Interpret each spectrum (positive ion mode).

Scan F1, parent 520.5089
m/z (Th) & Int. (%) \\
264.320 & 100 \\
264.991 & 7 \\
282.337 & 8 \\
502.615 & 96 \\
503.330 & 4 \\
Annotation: The ion is C34H66NO2+. A better scan would help confirm this. Much of the strong signal is not assigned to this ion. Retention time: 56.0 min.

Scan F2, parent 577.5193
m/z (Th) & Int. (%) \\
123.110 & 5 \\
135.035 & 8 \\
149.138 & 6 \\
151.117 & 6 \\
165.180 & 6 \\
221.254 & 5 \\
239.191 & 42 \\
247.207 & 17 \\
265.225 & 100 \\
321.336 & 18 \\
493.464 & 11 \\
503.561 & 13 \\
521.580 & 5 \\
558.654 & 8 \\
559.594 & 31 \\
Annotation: Tentative composition C37H69O4+. Retention time: 56.0 min.

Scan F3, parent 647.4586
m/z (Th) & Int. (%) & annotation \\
479.272 & 6 & C30H40O3P+ \\
535.334 & 100 & C34H48O3P+ \\
591.398 & 63 & C38H56O3P+ (loss of C4H8) \\
647.461 & 11 & precursor \\
Annotation: [M+H]+ of C42H63O3P; probably Irgafos 168, CC(C)(C)c1ccc(OP(Oc2ccc(C(C)(C)C)cc2C(C)(C)C)Oc2ccc(C(C)(C)C)cc2C(C)(C)C)c(C(C)(C)C)c1 or a near isomer. Likely class: Benzene and substituted derivatives. Retention time: 56.1 min.
Chance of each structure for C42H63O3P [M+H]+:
- Irgafos 168, CC(C)(C)c1ccc(OP(Oc2ccc(C(C)(C)C)cc2C(C)(C)C)Oc2ccc(C(C)(C)C)cc2C(C)(C)C)c(C(C)(C)C)c1, p=0.41
- other, p=0.59

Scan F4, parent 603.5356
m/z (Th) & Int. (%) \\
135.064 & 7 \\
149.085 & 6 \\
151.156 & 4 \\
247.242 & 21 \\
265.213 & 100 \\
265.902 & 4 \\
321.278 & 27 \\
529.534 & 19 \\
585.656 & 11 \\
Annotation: Tentative composition C39H71O4+. Retention time: 56.5 min.

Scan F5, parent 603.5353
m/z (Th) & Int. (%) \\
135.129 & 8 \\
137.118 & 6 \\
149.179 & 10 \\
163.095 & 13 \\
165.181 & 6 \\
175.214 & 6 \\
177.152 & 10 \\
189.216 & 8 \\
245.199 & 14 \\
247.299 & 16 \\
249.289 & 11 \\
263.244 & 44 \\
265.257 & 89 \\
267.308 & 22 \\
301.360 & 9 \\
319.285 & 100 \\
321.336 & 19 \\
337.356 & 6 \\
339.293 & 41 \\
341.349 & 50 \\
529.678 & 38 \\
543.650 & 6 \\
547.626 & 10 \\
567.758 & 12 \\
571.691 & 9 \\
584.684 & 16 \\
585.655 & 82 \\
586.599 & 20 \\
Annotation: Tentative composition C39H71O4+. Retention time: 57.5 min.

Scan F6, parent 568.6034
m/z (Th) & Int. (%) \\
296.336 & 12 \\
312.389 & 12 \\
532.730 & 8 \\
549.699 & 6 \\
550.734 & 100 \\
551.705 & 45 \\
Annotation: The ion is C37H78NO2+. A better scan would help confirm this. Retention time: 57.5 min.

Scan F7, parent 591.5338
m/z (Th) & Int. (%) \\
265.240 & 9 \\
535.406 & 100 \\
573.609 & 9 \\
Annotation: Tentative composition C38H71O4+. A better scan would help confirm this. Much of the strong signal is not assigned to this ion. Retention time: 57.7 min.

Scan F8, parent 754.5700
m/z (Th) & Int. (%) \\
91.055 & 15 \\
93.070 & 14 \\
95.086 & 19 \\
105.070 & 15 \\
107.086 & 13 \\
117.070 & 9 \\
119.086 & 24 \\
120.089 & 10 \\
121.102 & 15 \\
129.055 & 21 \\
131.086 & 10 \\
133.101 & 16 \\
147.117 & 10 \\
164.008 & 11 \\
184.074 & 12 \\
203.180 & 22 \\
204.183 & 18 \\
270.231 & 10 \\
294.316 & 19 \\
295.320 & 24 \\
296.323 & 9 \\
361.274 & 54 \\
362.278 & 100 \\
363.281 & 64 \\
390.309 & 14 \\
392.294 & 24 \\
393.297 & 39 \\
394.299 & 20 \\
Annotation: Fragments with one fitting formula: 147.117 C11H15+, 133.101 C10H13+, 131.086 C10H11+, 121.102 C9H13+, 119.086 C9H11+, 117.070 C9H9+, 107.086 C8H11+, 105.070 C8H9+, 95.086 C7H11+, 93.070 C7H9+, 91.055 C7H7+. Commonly read as 91.055 (benzyl or tropylium), though other structures fit. Retention time: 58.1 min.

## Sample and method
Species: Homo sapiens
Instrument: LTQ Orbitrap Velos
This injection: time: 12 h; treatment: icMERS-CoV infection; material: primary lung fibroblasts; method: lipidomics LC-MS/MS, HSST3 column, positive mode
Data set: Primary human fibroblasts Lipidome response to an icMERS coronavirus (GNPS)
